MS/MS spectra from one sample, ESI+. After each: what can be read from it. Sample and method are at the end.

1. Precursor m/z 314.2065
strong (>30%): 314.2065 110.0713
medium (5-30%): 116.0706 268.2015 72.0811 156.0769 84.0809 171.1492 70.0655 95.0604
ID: Neutral losses: CH2O2 to 268.2015. C15H28N3O4+; most likely C15H27N3O4 as [M+H]+. No structure assigned. Likely class: Carboxylic acids and derivatives. Estimated probability 0.70. tR 1.1 min.

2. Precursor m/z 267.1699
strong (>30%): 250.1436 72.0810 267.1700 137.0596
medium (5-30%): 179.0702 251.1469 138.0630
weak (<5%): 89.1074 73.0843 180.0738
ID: Neutral losses: NH3 to 250.1436. [M+H]+ of C14H22N2O3, probably COc1cc(CCC(=O)NCCCCN)ccc1O. Likely class: Phenols. Estimated probability 0.76. tR 0.9 min.
Structure candidates for C14H22N2O3 [M+H]+, most likely first: COc1cc(CCC(=O)NCCCCN)ccc1O, p=76% | not listed, p=24%

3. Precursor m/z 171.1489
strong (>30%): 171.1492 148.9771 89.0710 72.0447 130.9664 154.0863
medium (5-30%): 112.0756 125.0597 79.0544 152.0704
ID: Neutral losses: C3H9N to 112.0756. C9H19N2O+; most likely C9H18N2O as [M+H]+. No structure assigned. tR 1.1 min.

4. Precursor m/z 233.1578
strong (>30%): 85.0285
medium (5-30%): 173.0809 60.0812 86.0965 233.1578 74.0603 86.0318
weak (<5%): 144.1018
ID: The ion is C11H22NO4+. Likely class: Fatty Acyls. What was isolated is the M+1 isotope of that ion. Estimated probability 0.98. tR 0.8 min.

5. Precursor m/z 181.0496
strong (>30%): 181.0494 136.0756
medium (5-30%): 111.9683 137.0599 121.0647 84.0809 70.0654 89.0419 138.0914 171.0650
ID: Neutral losses: CO2 to 137.0599. No confident formula. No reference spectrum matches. tR 0.8 min.

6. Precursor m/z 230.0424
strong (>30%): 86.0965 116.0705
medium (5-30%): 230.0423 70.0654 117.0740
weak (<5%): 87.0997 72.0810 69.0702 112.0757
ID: The ion is C10H9NNaO4+. Another ion of the same compound would help confirm this. Some main peaks are unassigned, so the spectrum may be mixed. tR 0.8 min.

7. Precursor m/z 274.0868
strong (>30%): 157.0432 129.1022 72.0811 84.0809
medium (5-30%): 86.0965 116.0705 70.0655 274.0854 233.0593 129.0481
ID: Tentative composition C18H12NO2+. A better scan would help confirm this. tR 0.8 min.

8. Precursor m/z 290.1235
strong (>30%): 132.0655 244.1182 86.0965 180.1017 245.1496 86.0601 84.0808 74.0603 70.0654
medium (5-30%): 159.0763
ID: Neutral losses: CH2O2 to 244.1182. C12H20NO7+; most likely C12H19NO7 as [M+H]+. No structure assigned. A better scan would help confirm this. Estimated probability 0.77. tR 1.0 min.

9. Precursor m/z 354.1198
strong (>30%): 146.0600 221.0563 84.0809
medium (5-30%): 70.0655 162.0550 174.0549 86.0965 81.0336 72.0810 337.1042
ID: C16H20NO8+; most likely C16H19NO8 as [M+H]+. No structure assigned. Estimated probability 0.75. tR 1.1 min.
Structure candidates for C16H19NO8 [M+H]+, most likely first: 2-oxindole-3-acetyl-glucose, O=C(CC1C(=O)Nc2ccccc21)OC1OC(CO)C(O)C(O)C1O, p=14% | O=C(Cc1c[nH]c2ccc(O)cc12)OC1C(O)C(O)C(O)C(O)C1O (in silico), p=10% | not listed, p=76%

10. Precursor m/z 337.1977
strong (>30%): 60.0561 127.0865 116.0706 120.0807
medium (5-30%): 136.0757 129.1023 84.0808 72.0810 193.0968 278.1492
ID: By mass alone: 136.0757 C8H10NO+, 129.1023 C6H13N2O+, 120.0807 C8H10N+, 116.0706 C5H10NO2+, 84.0808 C5H10N+, 72.0810 C4H10N+. Tentative formulas, best first: C15H25N6O3+ 0.17. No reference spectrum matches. tR 1.1 min.

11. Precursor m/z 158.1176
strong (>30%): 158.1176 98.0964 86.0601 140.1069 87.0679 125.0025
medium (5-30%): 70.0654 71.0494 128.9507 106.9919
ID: Neutral losses: H2O to 140.1069, C2H4O2 to 98.0964. C8H16NO2+; most likely C8H15NO2 as [M+H]+. No structure assigned. Estimated probability 0.75. tR 0.8 min.

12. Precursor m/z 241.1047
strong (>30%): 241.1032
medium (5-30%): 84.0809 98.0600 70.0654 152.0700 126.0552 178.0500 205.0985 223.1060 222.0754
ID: By mass alone: 84.0809 C5H10N+, 70.0654 C4H8N+. No confident formula. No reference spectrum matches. tR 1.0 min.

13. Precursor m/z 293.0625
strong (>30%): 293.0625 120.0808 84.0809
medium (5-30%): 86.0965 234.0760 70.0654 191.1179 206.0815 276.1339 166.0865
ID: By mass alone: 86.0965 C5H12N+, 84.0809 C5H10N+, 70.0654 C4H8N+. No confident formula. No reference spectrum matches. tR 0.9 min.

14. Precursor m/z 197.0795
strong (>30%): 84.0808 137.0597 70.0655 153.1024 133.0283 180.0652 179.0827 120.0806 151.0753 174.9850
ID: Neutral losses: CH2O2 to 151.0753, C2H4O2 to 137.0597. By mass alone: 120.0806 C8H10N+. No confident formula. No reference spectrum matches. tR 0.9 min.

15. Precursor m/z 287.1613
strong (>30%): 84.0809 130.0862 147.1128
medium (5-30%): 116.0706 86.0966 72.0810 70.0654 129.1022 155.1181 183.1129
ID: Neutral losses: C5H8O4 to 155.1181. C13H23N2O5+; most likely C13H22N2O5 as [M+H]+. No structure assigned. Likely class: Carboxylic acids and derivatives. Estimated probability 0.73. tR 0.9 min.

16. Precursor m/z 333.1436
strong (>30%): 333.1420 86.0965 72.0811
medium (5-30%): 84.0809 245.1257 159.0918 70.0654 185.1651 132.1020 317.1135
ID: By mass alone: 159.0918 C10H11N2+, 132.1020 C6H14NO2+, 86.0965 C5H12N+, 84.0809 C5H10N+, 72.0811 C4H10N+, 70.0654 C4H8N+. Tentative formulas, best first: C17H21N2O5+ 0.41. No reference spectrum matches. tR 1.0 min.

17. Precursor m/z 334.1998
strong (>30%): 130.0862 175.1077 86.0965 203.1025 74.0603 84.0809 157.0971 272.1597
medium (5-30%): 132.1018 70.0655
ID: By mass alone: 86.0965 C5H12N+, 84.0809 C5H10N+, 74.0603 C3H8NO+, 70.0655 C4H8N+. No confident formula. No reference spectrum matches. tR 1.1 min.

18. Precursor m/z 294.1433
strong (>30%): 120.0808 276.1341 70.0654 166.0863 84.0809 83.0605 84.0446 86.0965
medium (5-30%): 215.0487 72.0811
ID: Neutral losses: H2O to 276.1341. Tentatively Gln-Phe, NC(=O)CCC(N)C(=O)NC(Cc1ccccc1)C(=O)O or a related isomer (C14H19N3O4, [M+H]+). Likely class: Carboxylic acids and derivatives. Estimated probability 0.61. tR 0.9 min.
Structure candidates for C14H19N3O4 [M+H]+, most likely first: Gln-Phe, NC(=O)CCC(N)C(=O)NC(Cc1ccccc1)C(=O)O, p=61% | not listed, p=39%

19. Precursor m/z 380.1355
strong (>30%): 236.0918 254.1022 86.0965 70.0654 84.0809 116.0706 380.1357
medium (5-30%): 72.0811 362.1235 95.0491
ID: Tentative composition C18H22NO8+. A better scan would help confirm this. Estimated probability 0.63. tR 1.0 min.

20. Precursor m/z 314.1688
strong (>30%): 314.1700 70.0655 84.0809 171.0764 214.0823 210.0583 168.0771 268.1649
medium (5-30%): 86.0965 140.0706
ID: Tentative composition C14H24N3O5+. A better scan would help confirm this. Estimated probability 0.61. tR 0.9 min.

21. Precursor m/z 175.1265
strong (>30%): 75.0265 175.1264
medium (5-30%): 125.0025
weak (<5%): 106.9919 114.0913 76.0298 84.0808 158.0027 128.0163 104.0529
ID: C8H19N2S+; most likely C8H18N2S as [M+H]+. No structure assigned. Estimated probability 0.71. tR 1.1 min.
Structure candidates for C8H18N2S [M+H]+, most likely first: N-(2-methylsulfanylethyl)piperidin-4-amine, CSCCNC1CCNCC1, p=39% | not listed, p=61%

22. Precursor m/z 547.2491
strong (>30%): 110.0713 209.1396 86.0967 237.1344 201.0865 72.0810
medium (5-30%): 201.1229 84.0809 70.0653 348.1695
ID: C25H35N6O8+; most likely C25H34N6O8 as [M+H]+. No structure assigned. Likely class: Polypeptides. Estimated probability 0.84. tR 0.9 min.
Structure candidates for C25H34N6O8 [M+H]+, most likely first: CC(C)C(NC(=O)C(N)Cc1cnc[nH]1)C(=O)NC(CCC(=O)O)C(=O)NC(Cc1ccc(O)cc1)C(=O)O (in silico), p=15% | CC(C)C(NC(=O)C(N)Cc1cnc[nH]1)C(=O)NC(Cc1ccc(O)cc1)C(=O)NC(CCC(=O)O)C(=O)O (in silico), p=3% | not listed, p=82%

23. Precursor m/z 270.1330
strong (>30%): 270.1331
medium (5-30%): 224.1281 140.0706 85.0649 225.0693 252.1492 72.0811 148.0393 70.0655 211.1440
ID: Neutral losses: CH2O2 to 224.1281. C13H20NO5+; most likely C13H19NO5 as [M+H]+. No structure assigned. A better scan would help confirm this. Estimated probability 0.73. tR 1.0 min.

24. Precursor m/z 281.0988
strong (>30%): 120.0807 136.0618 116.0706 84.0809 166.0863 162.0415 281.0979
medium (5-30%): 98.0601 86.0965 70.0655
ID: [M+H]+ of C10H12N6O4, probably 3-hydroxy-2-(7H-purin-6-ylcarbamoylamino)butanoic acid, CC(O)C(NC(=O)Nc1ncnc2nc[nH]c12)C(=O)O. Estimated probability 0.71. tR 1.0 min.
Structure candidates for C10H12N6O4 [M+H]+, most likely first: 3-hydroxy-2-(7H-purin-6-ylcarbamoylamino)butanoic acid, CC(O)C(NC(=O)Nc1ncnc2nc[nH]c12)C(=O)O, p=71% | not listed, p=29%

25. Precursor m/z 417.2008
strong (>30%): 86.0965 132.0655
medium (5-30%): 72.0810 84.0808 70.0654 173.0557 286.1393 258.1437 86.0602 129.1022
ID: C17H29N4O8+; most likely C17H28N4O8 as [M+H]+. No structure assigned. Estimated probability 0.89. tR 0.9 min.

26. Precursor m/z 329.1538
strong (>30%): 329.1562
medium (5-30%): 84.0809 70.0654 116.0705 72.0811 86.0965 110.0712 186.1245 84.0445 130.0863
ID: By mass alone: 130.0863 C6H12NO2+, 116.0705 C5H10NO2+, 110.0712 C5H8N3+, 86.0965 C5H12N+, 84.0809 C5H10N+, 84.0445 C4H6NO+, 72.0811 C4H10N+, 70.0654 C4H8N+. No confident formula. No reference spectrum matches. tR 0.8 min.

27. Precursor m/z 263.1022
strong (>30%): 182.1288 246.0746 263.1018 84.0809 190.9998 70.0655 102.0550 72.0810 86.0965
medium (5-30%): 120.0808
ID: The ion is C13H15N2O4+. Another ion of the same compound would help confirm this. Estimated probability 0.95. tR 0.9 min.

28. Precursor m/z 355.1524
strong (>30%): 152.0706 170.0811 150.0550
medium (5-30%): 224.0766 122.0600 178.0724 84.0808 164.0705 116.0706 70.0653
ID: C16H23N2O7+; most likely C16H22N2O7 as [M+H]+. No structure assigned. Estimated probability 0.81. tR 0.8 min.

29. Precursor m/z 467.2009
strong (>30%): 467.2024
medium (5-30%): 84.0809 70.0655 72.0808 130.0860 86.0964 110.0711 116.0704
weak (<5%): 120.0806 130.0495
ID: By mass alone: 130.0495 C5H8NO3+, 120.0806 C8H10N+, 116.0704 C5H10NO2+, 110.0711 C5H8N3+, 86.0964 C5H12N+, 84.0809 C5H10N+, 72.0808 C4H10N+, 70.0655 C4H8N+. No confident formula. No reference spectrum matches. tR 0.9 min.

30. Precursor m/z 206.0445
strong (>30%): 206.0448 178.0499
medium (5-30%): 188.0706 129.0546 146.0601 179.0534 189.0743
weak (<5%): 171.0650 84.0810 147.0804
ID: Neutral losses: CO to 178.0499. [M+H]+ of C10H7NO4, probably xanthurenic acid, O=C(O)c1cc(O)c2cccc(O)c2n1. Likely class: Quinolines and derivatives. Estimated probability 0.73. tR 1.1 min.
Structure candidates for C10H7NO4 [M+H]+, most likely first: xanthurenic acid, O=C(O)c1cc(O)c2cccc(O)c2n1, p=73% | not listed, p=27%

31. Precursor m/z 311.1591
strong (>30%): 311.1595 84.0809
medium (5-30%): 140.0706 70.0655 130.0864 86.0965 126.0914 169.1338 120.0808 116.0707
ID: Tentative composition C15H23N2O5+. Estimated probability 0.72. tR 0.8 min.

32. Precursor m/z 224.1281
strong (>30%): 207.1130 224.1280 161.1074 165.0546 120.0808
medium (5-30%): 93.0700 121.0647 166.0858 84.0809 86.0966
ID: Neutral losses: C3H9N to 165.0546. The ion is C12H18NO3+. A better scan would help confirm this. tR 1.0 min.

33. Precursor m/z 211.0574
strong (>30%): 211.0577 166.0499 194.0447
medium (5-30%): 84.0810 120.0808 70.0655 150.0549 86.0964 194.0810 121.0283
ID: No confident formula. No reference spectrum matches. tR 1.1 min.

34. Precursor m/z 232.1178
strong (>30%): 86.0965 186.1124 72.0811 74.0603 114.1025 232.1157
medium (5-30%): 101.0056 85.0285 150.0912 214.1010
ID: Neutral losses: CH2O2 to 186.1124. C10H18NO5+; most likely C10H17NO5 as [M+H]+. No structure assigned. Likely class: Carboxylic acids and derivatives. A better scan would help confirm this. Estimated probability 0.91. tR 1.0 min.

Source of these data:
Organism or sample type: Mus musculus
Acquired on: Q Exactive
Study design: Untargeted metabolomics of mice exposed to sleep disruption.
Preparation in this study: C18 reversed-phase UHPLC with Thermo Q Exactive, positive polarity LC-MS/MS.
Treatment: sleep disruption (group not specified)
Method: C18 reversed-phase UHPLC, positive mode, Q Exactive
Strain: C57BL/6N
Data set: ONR MouseStudy
Accession: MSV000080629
